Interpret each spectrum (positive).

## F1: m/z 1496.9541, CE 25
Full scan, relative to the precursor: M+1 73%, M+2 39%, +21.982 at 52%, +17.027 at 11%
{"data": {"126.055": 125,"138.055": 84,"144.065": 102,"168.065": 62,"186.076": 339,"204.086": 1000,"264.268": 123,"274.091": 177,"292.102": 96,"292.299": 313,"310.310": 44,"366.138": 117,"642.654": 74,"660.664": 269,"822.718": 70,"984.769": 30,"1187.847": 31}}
[M+H]+ of C75H137N3O26; a weak lead is GM2 d20:1/24:0, CCCCCCCCCCCCCCCC=CC(O)C(COC1OC(CO)C(OC2OC(CO)C(OC3OC(CO)C(O)C(O)C3NC(C)=O)C(OC3(C(=O)O)CC(O)C(NC(C)=O)C(C(O)C(O)CO)O3)C2O)C(O)C1O)NC(=O)CCCCCCCCCCCCCCCCCCCCCCC or something close to it. Class: Sphingolipids. Estimated probability 0.52. Retention time: 13.0 min.
Peak assignments: m/z 310.310 C20H40NO+ | m/z 292.299 C20H38N+ | m/z 292.102 C11H18NO8+ | m/z 274.091 C11H16NO7+ | m/z 264.268 C18H34N+ | m/z 204.086 C8H14NO5+ | m/z 186.076 C8H12NO4+ | m/z 168.065 C8H10NO3+ | m/z 144.065 C6H10NO3+ | m/z 138.055 C7H8NO2+ | m/z 126.055 C6H8NO2+
Possible structures for C75H137N3O26 [M+H]+ (probability): GM2 d20:1/24:0, CCCCCCCCCCCCCCCC=CC(O)C(COC1OC(CO)C(OC2OC(CO)C(OC3OC(CO)C(O)C(O)C3NC(C)=O)C(OC3(C(=O)O)CC(O)C(NC(C)=O)C(C(O)C(O)CO)O3)C2O)C(O)C1O)NC(=O)CCCCCCCCCCCCCCCCCCCCCCC, p=0.40 | GM2 d18:1/26:0, CCCCCCCCCCCCCC=CC(O)C(COC1OC(CO)C(OC2OC(CO)C(OC3OC(CO)C(O)C(O)C3NC(C)=O)C(OC3(C(=O)O)CC(O)C(NC(C)=O)C(C(O)C(O)CO)O3)C2O)C(O)C1O)NC(=O)CCCCCCCCCCCCCCCCCCCCCCCCC, p=0.10 | not listed, p=0.50

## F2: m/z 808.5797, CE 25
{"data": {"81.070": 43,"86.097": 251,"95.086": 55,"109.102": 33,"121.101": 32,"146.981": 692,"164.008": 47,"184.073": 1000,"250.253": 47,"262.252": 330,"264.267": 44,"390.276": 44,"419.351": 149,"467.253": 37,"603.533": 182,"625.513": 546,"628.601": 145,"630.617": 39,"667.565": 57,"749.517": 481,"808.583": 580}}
Ion formula probably C44H84NNaO8P+. Class: Glycerophospholipids. Estimated probability 0.77. The spectrum may be mixed. Retention time: 13.0 min.
Peak assignments: m/z 808.583 precursor | m/z 419.351 C25H48NaO3+ | m/z 264.267 C16H35NNa+ | m/z 262.252 C18H32N+ | m/z 250.253 C17H32N+ | m/z 164.008 C2H8NNaO4P+ | m/z 146.981 C2H5NaO4P+ | m/z 95.086 C7H11+ | m/z 86.097 C5H12N+ | m/z 81.070 C6H9+

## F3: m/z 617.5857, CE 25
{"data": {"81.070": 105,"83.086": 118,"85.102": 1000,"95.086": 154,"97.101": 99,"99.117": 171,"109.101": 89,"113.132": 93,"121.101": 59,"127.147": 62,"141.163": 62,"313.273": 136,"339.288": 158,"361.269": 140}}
Ion formula probably C41H77O3+. Another ion of the same compound would help confirm this. Estimated probability 0.80. The spectrum may be mixed. Retention time: 12.9 min.
Peak assignments: m/z 313.273 C19H37O3+ | m/z 141.163 C10H21+ | m/z 127.147 C9H19+ | m/z 121.101 C9H13+ | m/z 113.132 C8H17+ | m/z 109.101 C8H13+ | m/z 99.117 C7H15+ | m/z 97.101 C7H13+ | m/z 95.086 C7H11+ | m/z 85.102 C6H13+ | m/z 83.086 C6H11+ | m/z 81.070 C6H9+

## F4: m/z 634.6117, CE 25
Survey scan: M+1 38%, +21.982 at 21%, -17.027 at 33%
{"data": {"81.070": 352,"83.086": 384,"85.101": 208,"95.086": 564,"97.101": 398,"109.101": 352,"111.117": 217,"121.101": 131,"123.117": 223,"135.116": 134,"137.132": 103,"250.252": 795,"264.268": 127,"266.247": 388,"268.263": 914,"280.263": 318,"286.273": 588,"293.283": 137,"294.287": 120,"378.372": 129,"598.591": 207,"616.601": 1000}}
Composition C41H80NO3+; not identified further. Estimated probability 0.92. Retention time: 13.0 min.
Peak assignments: m/z 598.591 C41H76NO+ loss of 2 H2O | m/z 378.372 C25H48NO+ | m/z 293.283 C20H37O+ | m/z 280.263 C18H34NO+ | m/z 268.263 C17H34NO+ | m/z 266.247 C17H32NO+ | m/z 264.268 C18H34N+ | m/z 250.252 C17H32N+ | m/z 137.132 C10H17+ | m/z 135.116 C10H15+ | m/z 123.117 C9H15+ | m/z 121.101 C9H13+ | m/z 111.117 C8H15+ | m/z 109.101 C8H13+ | m/z 97.101 C7H13+ | m/z 95.086 C7H11+ | m/z 85.101 C6H13+ | m/z 83.086 C6H11+ | m/z 81.070 C6H9+

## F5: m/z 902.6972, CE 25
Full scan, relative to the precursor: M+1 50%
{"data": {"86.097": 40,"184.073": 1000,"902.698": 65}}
Likely the lipid PC O-46:7 (C54H96NO7P, [M+H]+). Estimated probability 0.82. Retention time: 13.1 min.
Peak assignments: m/z 902.698 precursor | m/z 184.073 C5H15NO4P+ | m/z 86.097 C5H12N+

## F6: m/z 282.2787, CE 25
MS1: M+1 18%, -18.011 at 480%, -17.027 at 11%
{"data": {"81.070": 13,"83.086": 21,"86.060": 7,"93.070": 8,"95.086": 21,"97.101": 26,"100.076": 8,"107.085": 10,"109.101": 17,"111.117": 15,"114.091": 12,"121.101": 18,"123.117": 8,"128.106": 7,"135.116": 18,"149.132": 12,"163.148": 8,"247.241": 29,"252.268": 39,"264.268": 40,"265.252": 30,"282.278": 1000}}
Composition C18H36NO+; not identified further. Possibly formed in the source. Estimated probability 1.00. Retention time: 13.0 min.
Peak assignments: m/z 282.278 precursor | m/z 265.252 C18H33O+ loss of NH3 | m/z 252.268 C17H34N+ loss of CH2O | m/z 247.241 C18H31+ loss of H2O + NH3 | m/z 149.132 C11H17+ loss of C7H19NO | m/z 135.116 C10H15+ loss of C8H21NO | m/z 128.106 C7H14NO+ loss of C11H22 | m/z 123.117 C9H15+ loss of C9H21NO | m/z 121.101 C9H13+ loss of C9H23NO | m/z 114.091 C6H12NO+ loss of C12H24 | m/z 111.117 C8H15+ loss of C10H21NO | m/z 109.101 C8H13+ loss of C10H23NO | m/z 107.085 C8H11+ loss of C10H25NO | m/z 100.076 C5H10NO+ loss of C13H26 | m/z 97.101 C7H13+ loss of C11H23NO | m/z 95.086 C7H11+ loss of C11H25NO | m/z 93.070 C7H9+ loss of C11H27NO | m/z 86.060 C4H8NO+ loss of C14H28 | m/z 83.086 C6H11+ loss of C12H25NO | m/z 81.070 C6H9+

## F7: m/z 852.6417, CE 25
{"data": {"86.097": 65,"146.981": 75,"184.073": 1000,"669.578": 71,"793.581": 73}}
Ion formula probably C49H91NO8P+. The spectrum may be mixed. Retention time: 13.3 min.
Peak assignments: m/z 184.073 C5H15NO4P+ | m/z 86.097 C5H12N+

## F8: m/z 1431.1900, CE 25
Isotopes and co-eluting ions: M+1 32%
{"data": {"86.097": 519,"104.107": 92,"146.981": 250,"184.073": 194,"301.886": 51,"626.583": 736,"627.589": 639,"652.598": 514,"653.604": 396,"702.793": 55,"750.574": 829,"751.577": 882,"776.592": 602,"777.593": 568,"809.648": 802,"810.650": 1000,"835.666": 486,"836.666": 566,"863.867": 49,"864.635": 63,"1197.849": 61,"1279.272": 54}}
By mass alone: 104.107 C5H14NO+, 86.097 C5H12N+. Retention time: 12.9 min.

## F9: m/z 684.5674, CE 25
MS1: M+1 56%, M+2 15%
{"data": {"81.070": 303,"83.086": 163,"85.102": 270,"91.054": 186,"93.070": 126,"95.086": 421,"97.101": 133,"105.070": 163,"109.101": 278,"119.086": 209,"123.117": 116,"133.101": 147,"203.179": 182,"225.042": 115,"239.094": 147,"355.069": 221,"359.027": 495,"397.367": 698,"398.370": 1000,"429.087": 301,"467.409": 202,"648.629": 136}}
Composition C42H79KNO3+; not identified further. Another ion of the same compound would help confirm this. Estimated probability 0.93. Retention time: 13.2 min.
Peak assignments: m/z 397.367 C25H49O3+ | m/z 203.179 C15H23+ | m/z 133.101 C10H13+ | m/z 123.117 C9H15+ | m/z 119.086 C9H11+ | m/z 109.101 C8H13+ | m/z 105.070 C8H9+ | m/z 97.101 C7H13+ | m/z 95.086 C7H11+ | m/z 93.070 C7H9+ | m/z 91.054 C7H7+ | m/z 85.102 C6H13+ | m/z 83.086 C6H11+ | m/z 81.070 C6H9+

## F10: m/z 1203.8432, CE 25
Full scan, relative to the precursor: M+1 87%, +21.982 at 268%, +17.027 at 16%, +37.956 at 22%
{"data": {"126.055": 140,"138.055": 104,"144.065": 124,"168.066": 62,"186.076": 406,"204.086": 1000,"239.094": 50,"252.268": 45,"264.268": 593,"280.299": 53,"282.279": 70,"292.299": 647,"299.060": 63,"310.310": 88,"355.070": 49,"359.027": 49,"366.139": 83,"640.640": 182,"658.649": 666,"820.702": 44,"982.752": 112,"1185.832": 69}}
[M+H]+ of C64H118N2O18; a weak lead is CCCCCCCCC=CCCCCCCCCCCCCCCCC(=O)NC(COC1OC(CO)C(OC2OC(CO)C(O)C(OC3OC(CO)C(O)C(O)C3NC(C)=O)C2O)C(O)C1O)C(O)C=CCCCCCCCCCCCCC or something close to it. Class: Sphingolipids. Estimated probability 0.52. Retention time: 13.3 min.
Peak assignments: m/z 1185.832 C64H117N2O17+ loss of H2O | m/z 820.702 C50H94NO7+ | m/z 366.139 C14H24NO10+ | m/z 355.070 C21H11N2O4+ | m/z 310.310 C20H40NO+ | m/z 292.299 C20H38N+ | m/z 282.279 C18H36NO+ | m/z 264.268 C18H34N+ | m/z 204.086 C8H14NO5+ | m/z 186.076 C8H12NO4+ | m/z 168.066 C8H10NO3+ | m/z 144.065 C6H10NO3+ | m/z 138.055 C7H8NO2+ | m/z 126.055 C6H8NO2+
Possible structures for C64H118N2O18 [M+H]+ (probability): GA2 d20:1/24:1, CCCCCCCCC=CCCCCCCCCCCCCCC(=O)NC(COC1OC(CO)C(OC2OC(CO)C(OC3OC(CO)C(O)C(O)C3NC(C)=O)C(O)C2O)C(O)C1O)C(O)C=CCCCCCCCCCCCCCCC, p=0.21 | GA2 d18:1/26:1, CCCCCCCCC=CCCCCCCCCCCCCCCCC(=O)NC(COC1OC(CO)C(OC2OC(CO)C(OC3OC(CO)C(O)C(O)C3NC(C)=O)C(O)C2O)C(O)C1O)C(O)C=CCCCCCCCCCCCCC, p=0.11 | CCCCCCCCC=CCCCCCCCCCCCCCCCC(=O)NC(COC1OC(CO)C(OC2OC(CO)C(O)C(OC3OC(CO)C(O)C(O)C3NC(C)=O)C2O)C(O)C1O)C(O)C=CCCCCCCCCCCCCC, p=0.06 | not listed, p=0.62

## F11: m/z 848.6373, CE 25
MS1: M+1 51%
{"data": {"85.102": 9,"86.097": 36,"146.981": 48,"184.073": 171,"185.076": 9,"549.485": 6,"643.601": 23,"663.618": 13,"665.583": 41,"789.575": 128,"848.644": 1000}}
By mass alone: 86.097 C5H12N+, 85.102 C6H13+. Retention time: 13.0 min.

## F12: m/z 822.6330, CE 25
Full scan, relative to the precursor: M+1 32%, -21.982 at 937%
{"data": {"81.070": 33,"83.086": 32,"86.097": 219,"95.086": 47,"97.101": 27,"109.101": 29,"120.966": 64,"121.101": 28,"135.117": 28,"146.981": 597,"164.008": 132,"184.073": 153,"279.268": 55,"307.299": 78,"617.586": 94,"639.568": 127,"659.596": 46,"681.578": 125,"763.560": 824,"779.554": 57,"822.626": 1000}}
By mass alone: 95.086 C7H11+, 86.097 C5H12N+. Retention time: 13.2 min.

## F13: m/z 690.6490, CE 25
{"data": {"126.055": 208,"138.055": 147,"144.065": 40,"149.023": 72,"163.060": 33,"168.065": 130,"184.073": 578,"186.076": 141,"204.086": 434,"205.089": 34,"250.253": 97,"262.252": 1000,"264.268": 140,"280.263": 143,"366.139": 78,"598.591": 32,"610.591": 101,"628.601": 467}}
By mass alone: 168.065 C8H10NO3+, 149.023 C8H5O3+, 138.055 C7H8NO2+, 126.055 C6H8NO2+. Retention time: 13.2 min.

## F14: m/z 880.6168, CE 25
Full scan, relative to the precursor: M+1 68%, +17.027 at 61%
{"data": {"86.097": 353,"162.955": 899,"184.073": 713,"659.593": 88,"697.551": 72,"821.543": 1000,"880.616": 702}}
Ion formula probably C48H92KNO8P+. Another ion of the same compound would help confirm this. Estimated probability 0.84. Retention time: 12.9 min.
Peak assignments: m/z 880.616 precursor | m/z 162.955 C2H5KO4P+ | m/z 86.097 C5H12N+

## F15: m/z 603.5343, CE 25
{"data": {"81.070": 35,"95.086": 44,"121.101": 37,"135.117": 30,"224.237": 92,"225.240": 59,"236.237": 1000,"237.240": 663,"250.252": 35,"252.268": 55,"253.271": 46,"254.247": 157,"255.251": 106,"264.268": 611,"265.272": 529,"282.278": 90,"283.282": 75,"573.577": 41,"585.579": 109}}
Composition C39H71O4+; not identified further. This scan alone may not settle the call. Some main peaks are unassigned, so the spectrum may be mixed. The spectrum may be mixed. Retention time: 13.1 min.

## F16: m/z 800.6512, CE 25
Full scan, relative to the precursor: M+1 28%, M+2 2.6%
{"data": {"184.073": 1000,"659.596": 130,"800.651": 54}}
Likely the lipid PC O-38:2 (C46H90NO7P, [M+H]+). Estimated probability 0.86. Retention time: 13.2 min.
Peak assignments: m/z 800.651 precursor | m/z 659.596 C43H79O4+ loss of C3H12NO3P | m/z 184.073 C5H15NO4P+

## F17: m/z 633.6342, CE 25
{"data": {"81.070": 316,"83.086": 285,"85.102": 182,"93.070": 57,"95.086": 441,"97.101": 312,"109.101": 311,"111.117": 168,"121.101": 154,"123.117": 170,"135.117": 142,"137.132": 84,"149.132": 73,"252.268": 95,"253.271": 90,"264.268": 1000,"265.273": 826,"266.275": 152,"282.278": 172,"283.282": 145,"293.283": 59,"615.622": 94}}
By mass alone: 149.132 C11H17+, 137.132 C10H17+, 135.117 C10H15+, 123.117 C9H15+, 121.101 C9H13+, 111.117 C8H15+, 109.101 C8H13+, 97.101 C7H13+, 95.086 C7H11+, 93.070 C7H9+, 85.102 C6H13+, 83.086 C6H11+, 81.070 C6H9+. The spectrum may be mixed. Retention time: 13.1 min.

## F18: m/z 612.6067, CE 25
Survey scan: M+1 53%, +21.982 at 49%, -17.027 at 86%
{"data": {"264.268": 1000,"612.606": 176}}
Tentatively the lipid Cer 42:2;O2 (C42H81NO3, [M+H-2H2O]+). Another ion of the same compound would help confirm this. Estimated probability 0.55. Retention time: 13.0 min.
Peak assignments: m/z 612.606 precursor | m/z 264.268 C18H34N+

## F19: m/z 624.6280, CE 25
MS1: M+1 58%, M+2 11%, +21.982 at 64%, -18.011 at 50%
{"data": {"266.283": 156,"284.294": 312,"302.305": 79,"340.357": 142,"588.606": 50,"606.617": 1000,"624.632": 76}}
Composition C40H82NO3+; not identified further. Retention time: 13.1 min.

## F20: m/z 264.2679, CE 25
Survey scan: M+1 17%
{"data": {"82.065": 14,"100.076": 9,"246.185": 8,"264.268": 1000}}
Ion formula probably C18H34N+. Possibly formed in the source. Retention time: 13.0 min.

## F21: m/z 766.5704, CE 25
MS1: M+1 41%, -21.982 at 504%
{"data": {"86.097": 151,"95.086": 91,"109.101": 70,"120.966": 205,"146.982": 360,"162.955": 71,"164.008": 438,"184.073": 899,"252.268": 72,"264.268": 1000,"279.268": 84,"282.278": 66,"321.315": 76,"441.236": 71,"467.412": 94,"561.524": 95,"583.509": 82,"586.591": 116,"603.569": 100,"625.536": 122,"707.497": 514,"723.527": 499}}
Composition C44H81NO7P+; not identified further. Class: Glycerophospholipids. This scan alone may not settle the call. Estimated probability 0.96. Retention time: 13.0 min.
Peak assignments: m/z 586.591 C40H76NO+ loss of C4H5O6P | m/z 583.509 C39H67O3+ loss of C5H14NO4P | m/z 561.524 C37H69O3+ | m/z 321.315 C22H41O+ | m/z 279.268 C19H35O+ | m/z 264.268 C18H34N+ | m/z 252.268 C17H34N+ | m/z 184.073 C5H15NO4P+ | m/z 109.101 C8H13+ | m/z 95.086 C7H11+ | m/z 86.097 C5H12N+

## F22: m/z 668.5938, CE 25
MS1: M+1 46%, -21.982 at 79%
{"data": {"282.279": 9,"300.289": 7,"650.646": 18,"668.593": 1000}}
Composition C42H79NNaO3+; not identified further. Another ion of the same compound would help confirm this. Retention time: 13.2 min.

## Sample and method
Organism: Homo sapiens
Instrument: ABI Sciex 6600 TripleTOF
Sample metadata: genotype: circLARP2 knockout; strain: PLC/PRF/5 (PLC) hepatocellular carcinoma cell line; material: Cultured cells; chromatography: HILIC; ACQUITY UPLC BEH Amide (100 x 2.1mm,1.7um)
Project: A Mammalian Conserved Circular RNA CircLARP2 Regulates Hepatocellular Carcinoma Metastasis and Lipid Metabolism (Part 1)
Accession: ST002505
